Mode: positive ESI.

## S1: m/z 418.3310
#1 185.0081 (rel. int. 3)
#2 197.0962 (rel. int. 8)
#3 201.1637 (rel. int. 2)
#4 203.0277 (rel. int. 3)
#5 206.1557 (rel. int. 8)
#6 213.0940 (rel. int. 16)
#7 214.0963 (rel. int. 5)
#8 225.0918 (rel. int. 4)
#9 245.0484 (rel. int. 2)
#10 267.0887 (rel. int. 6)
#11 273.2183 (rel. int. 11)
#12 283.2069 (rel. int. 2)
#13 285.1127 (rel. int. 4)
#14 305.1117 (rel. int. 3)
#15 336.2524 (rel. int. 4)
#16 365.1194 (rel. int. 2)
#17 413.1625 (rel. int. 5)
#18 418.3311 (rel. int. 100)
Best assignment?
Best ion formula, uncertain: C26H44NO3+. tR 4.9 min.

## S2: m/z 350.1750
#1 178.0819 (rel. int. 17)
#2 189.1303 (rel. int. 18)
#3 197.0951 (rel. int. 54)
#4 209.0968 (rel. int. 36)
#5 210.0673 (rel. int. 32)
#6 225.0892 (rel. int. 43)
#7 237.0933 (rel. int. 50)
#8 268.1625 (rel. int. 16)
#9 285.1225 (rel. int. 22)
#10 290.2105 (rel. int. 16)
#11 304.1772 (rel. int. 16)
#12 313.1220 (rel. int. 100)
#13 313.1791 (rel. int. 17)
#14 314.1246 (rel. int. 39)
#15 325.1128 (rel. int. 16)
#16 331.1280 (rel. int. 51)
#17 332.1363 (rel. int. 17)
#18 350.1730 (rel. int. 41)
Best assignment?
Best ion formula, uncertain: C22H24NO3+. Some main peaks are unassigned, so the spectrum may be mixed. tR 5.0 min.

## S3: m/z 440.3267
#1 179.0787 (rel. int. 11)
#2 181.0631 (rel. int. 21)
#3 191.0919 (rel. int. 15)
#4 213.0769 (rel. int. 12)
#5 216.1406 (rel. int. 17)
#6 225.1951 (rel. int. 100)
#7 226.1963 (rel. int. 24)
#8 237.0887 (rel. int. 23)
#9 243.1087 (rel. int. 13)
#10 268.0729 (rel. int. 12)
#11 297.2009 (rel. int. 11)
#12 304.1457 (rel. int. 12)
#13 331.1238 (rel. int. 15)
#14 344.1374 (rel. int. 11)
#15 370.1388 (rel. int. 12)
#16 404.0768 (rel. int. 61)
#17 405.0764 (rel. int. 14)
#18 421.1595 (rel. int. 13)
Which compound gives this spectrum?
Best ion formula, uncertain: C27H42N3O2+. Some main peaks are unassigned, so the spectrum may be mixed. tR 5.1 min.

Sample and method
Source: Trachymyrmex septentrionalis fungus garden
Acquired on: maXis
Study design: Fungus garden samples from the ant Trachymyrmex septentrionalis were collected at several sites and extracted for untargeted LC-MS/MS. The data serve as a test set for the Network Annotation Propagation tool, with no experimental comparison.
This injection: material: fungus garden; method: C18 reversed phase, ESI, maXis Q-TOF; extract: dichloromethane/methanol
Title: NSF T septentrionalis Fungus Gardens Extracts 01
